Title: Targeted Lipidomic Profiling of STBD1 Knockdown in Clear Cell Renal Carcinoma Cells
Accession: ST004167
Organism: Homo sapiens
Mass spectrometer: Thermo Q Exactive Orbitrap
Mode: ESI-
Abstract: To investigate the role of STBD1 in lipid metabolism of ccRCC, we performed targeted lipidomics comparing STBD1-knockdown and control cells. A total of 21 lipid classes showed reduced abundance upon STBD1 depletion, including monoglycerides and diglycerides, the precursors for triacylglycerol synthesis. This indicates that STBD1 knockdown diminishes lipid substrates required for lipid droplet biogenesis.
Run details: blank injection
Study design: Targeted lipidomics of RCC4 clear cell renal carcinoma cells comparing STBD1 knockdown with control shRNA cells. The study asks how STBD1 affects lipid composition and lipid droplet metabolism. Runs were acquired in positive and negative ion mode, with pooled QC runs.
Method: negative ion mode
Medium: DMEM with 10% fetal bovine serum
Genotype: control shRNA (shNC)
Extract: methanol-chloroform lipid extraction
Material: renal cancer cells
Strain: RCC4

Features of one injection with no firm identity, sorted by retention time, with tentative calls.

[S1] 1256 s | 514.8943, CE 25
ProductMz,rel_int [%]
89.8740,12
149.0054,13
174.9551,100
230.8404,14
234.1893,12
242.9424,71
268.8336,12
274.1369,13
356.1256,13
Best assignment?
Likely inorganic or metal-containing ion. Confidence 0.65.

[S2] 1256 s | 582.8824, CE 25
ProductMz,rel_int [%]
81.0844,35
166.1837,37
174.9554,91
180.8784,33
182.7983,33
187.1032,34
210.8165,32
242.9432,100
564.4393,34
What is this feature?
Likely inorganic or metal-containing ion. Confidence 0.65.

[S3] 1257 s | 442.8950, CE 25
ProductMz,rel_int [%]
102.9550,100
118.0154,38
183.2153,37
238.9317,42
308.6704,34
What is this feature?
Likely inorganic or metal-containing ion. Confidence 0.65.

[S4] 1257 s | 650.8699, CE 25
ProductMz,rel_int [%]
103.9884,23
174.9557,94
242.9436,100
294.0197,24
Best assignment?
Likely inorganic or metal-containing ion. Confidence 0.65.

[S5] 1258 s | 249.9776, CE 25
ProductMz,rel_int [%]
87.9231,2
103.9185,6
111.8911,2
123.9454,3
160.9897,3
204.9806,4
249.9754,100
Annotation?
Likely inorganic or metal-containing ion. Confidence 0.80.

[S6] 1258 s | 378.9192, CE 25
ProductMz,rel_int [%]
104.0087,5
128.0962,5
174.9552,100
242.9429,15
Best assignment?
Likely inorganic or metal-containing ion. Confidence 0.65.

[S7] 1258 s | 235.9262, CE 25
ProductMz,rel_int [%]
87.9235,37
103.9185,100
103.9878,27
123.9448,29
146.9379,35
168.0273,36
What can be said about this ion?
Likely inorganic or metal-containing ion. Confidence 0.80.

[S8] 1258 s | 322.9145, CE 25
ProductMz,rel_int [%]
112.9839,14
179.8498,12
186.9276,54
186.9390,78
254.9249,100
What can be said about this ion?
Reads as salt cluster ion (C2H6O7F3Na2K2-). This scan alone may not settle the call. Confidence 0.95.

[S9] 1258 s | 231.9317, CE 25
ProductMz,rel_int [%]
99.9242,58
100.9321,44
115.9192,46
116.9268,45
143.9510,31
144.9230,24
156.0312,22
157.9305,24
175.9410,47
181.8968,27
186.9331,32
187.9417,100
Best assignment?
Likely inorganic or metal-containing ion. Confidence 0.80.

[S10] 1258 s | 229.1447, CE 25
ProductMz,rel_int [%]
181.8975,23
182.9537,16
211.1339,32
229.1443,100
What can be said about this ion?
Composition C12H21O4-; not identified further.

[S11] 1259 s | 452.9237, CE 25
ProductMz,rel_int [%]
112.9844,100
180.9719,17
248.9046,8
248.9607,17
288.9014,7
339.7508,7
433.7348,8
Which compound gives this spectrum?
Likely inorganic or metal-containing ion. Confidence 0.80.

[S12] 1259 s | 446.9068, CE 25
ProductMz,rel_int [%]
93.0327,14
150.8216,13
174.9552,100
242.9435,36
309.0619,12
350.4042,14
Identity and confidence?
Likely inorganic or metal-containing ion. Confidence 0.65.

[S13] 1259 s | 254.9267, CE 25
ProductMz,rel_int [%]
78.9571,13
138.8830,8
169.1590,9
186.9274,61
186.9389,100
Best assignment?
Likely inorganic or metal-containing ion. Confidence 0.80. The spectrum may be mixed.

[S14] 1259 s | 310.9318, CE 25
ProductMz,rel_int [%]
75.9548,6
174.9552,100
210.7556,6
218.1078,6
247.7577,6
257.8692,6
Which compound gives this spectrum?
Likely inorganic or metal-containing ion. Confidence 0.65.

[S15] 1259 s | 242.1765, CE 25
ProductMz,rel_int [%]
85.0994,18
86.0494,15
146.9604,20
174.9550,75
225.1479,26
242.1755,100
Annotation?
Best ion formula, uncertain: C13H24NO3-. The call may need more than this one scan. Much of the strong signal is not assigned to this ion.
